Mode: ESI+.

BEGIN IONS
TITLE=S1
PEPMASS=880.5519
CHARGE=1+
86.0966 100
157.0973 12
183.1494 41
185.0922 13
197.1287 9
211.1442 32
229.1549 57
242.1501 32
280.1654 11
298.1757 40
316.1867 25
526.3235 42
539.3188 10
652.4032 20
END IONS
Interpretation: Best ion formula, uncertain: C42H74N9O11+. Elutes at 200 s.
Peak formulas, by exact mass: m/z 86.0966 C5H12N+ | m/z 157.0973 C7H13N2O2+ | m/z 183.1494 C10H19N2O+ | m/z 185.0922 C8H13N2O3+ | m/z 197.1287 C10H17N2O2+ | m/z 211.1442 C11H19N2O2+ | m/z 229.1549 C11H21N2O3+ | m/z 242.1501 C11H20N3O3+ | m/z 280.1654 C14H22N3O3+ | m/z 298.1757 C14H24N3O4+

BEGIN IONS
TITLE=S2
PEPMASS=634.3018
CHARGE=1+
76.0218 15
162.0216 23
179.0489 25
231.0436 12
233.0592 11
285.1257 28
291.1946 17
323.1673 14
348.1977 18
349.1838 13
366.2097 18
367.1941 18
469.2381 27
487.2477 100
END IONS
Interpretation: Likely formula C28H47N3O11S ([M+H]+, ion C28H48N3O11S+). Class: Carboxylic acids and derivatives. Elutes at 206 s.
Peak formulas, by exact mass: m/z 76.0218 C2H6NS+ | m/z 162.0216 C5H8NO3S+ | m/z 291.1946 C18H27O3+ | m/z 323.1673 C18H27O3S+ | m/z 366.2097 C20H32NO3S+ | m/z 487.2477 C23H39N2O7S+ (C5H9NO4 lost)

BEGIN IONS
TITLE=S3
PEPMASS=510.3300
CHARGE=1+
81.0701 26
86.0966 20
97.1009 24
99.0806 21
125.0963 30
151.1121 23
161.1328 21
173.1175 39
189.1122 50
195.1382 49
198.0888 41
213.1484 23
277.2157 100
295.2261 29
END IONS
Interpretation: Small ions: 173.1175 C9H17O3+, 161.1328 C12H17+, 151.1121 C10H15O+, 125.0963 C8H13O+, 99.0806 C6H11O+, 97.1009 C7H13+, 86.0966 C5H12N+, 81.0701 C6H9+. Elutes at 206 s.

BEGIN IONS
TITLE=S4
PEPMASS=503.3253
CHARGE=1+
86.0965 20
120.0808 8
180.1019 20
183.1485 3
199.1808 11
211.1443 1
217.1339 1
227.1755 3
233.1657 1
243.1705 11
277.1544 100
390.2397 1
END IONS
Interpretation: Best ion formula, uncertain: C27H43N4O5+. A better scan would help confirm this. Elutes at 205 s.
Peak formulas, by exact mass: m/z 86.0965 C5H12N+ | m/z 120.0808 C8H10N+ | m/z 180.1019 C10H14NO2+ | m/z 199.1808 C11H23N2O+ | m/z 243.1705 C12H23N2O3+ | m/z 277.1544 C15H21N2O3+

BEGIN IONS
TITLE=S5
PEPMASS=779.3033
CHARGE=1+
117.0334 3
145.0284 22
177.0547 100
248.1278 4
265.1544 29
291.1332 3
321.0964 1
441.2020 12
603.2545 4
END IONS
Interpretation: Likely formula C40H46N2O14 ([M+H]+, ion C40H47N2O14+). Class: Cinnamic acids and derivatives. Elutes at 204 s.
Peak formulas, by exact mass: m/z 145.0284 C9H5O2+ | m/z 177.0547 C10H9O3+ | m/z 265.1544 C14H21N2O3+ | m/z 441.2020 C24H29N2O6+

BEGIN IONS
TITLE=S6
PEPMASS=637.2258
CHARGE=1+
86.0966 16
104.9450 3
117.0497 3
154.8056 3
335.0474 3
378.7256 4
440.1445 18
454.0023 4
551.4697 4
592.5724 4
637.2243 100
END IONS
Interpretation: Ranked ion formulas (unconfirmed): C29H37N2O14+, score 0.09. Small ions: 86.0966 C5H12N+. Elutes at 207 s.

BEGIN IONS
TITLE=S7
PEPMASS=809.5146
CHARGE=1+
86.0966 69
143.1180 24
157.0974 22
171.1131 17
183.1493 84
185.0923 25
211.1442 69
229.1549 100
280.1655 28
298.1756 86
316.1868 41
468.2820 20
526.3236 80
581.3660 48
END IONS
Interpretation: Best ion formula, uncertain: C39H69N8O10+. Elutes at 200 s.
Peak formulas, by exact mass: m/z 86.0966 C5H12N+ | m/z 143.1180 C7H15N2O+ | m/z 157.0974 C7H13N2O2+ | m/z 171.1131 C8H15N2O2+ | m/z 183.1493 C10H19N2O+ | m/z 185.0923 C8H13N2O3+ | m/z 211.1442 C11H19N2O2+ | m/z 229.1549 C11H21N2O3+ | m/z 280.1655 C14H22N3O3+ | m/z 298.1756 C14H24N3O4+ | m/z 526.3236 C25H44N5O7+

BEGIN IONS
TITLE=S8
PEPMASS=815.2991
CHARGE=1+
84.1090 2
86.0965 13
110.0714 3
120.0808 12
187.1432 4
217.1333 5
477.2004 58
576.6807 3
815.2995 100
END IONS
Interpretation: Small ions: 120.0808 C8H10N+, 86.0965 C5H12N+. Elutes at 209 s.

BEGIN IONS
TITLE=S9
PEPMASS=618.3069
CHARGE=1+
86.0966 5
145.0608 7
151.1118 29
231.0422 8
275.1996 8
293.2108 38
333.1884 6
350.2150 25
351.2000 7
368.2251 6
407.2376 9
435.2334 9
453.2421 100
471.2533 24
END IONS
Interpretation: Likely formula C28H47N3O10S ([M+H]+, ion C28H48N3O10S+). Elutes at 212 s.
Peak formulas, by exact mass: m/z 86.0966 C5H12N+ | m/z 145.0608 C5H9N2O3+ | m/z 151.1118 C10H15O+ | m/z 231.0422 C8H11N2O4S+ | m/z 275.1996 C18H27O2+ | m/z 293.2108 C18H29O3+ | m/z 333.1884 C20H29O2S+ | m/z 350.2150 C20H32NO2S+ | m/z 368.2251 C20H34NO3S+ | m/z 471.2533 C23H39N2O6S+ (C5H9NO4 lost)

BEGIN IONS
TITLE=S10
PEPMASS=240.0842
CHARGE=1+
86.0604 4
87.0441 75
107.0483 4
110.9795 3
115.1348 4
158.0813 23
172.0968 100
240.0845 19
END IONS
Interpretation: Ranked ion formulas (unconfirmed): C9H15NNaO5+, score 0.16. Small ions: 158.0813 C7H12NO3+, 87.0441 C4H7O2+. Elutes at 209 s.

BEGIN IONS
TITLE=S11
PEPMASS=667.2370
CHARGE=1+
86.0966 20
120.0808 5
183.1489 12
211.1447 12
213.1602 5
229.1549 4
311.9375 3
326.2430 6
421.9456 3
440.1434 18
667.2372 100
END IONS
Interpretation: Small ions: 120.0808 C8H10N+, 86.0966 C5H12N+. Elutes at 204 s.

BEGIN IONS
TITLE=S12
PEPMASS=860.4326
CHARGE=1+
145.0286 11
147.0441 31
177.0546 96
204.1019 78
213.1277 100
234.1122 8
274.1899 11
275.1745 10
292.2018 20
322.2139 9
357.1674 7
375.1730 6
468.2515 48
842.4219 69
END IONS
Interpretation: Mass differences fit H2O to 842.4219. Elutes at 205 s.

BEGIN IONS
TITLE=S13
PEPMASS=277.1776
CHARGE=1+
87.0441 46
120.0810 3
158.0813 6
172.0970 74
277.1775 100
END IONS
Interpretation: Best ion formula, uncertain: C12H25N2O5+. Elutes at 212 s.
Peak formulas, by exact mass: m/z 87.0441 C4H7O2+ (C8H18N2O3 lost) | m/z 120.0810 C8H10N+ (C4H15NO5 lost) | m/z 158.0813 C7H12NO3+ (C5H13NO2 lost) | m/z 172.0970 C8H14NO3+ (C4H11NO2 lost) | m/z 277.1775 C12H25N2O5+ (precursor)

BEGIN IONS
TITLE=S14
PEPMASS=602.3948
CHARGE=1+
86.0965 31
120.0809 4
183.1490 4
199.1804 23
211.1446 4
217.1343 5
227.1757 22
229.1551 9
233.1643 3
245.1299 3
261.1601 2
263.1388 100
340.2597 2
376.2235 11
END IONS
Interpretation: Likely formula C32H51N5O6 ([M+H]+, ion C32H52N5O6+). A better scan would help confirm this. Elutes at 208 s.
Peak formulas, by exact mass: m/z 86.0965 C5H12N+ | m/z 120.0809 C8H10N+ | m/z 199.1804 C11H23N2O+ | m/z 217.1343 C13H17N2O+ | m/z 227.1757 C12H23N2O2+ | m/z 229.1551 C11H21N2O3+ | m/z 263.1388 C14H19N2O3+ | m/z 376.2235 C20H30N3O4+

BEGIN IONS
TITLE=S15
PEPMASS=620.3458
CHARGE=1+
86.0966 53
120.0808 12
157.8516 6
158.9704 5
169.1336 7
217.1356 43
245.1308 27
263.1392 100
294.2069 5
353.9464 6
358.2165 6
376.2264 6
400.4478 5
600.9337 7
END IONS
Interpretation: Small ions: 120.0808 C8H10N+, 86.0966 C5H12N+. Elutes at 204 s.

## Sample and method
Source: Zea mays, Bacillus subtilis
MS platform: Q-Exactive
Preparation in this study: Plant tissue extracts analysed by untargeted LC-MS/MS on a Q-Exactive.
Run details: material: seed; time: time point T4
Dataset: Corn Time Laps II
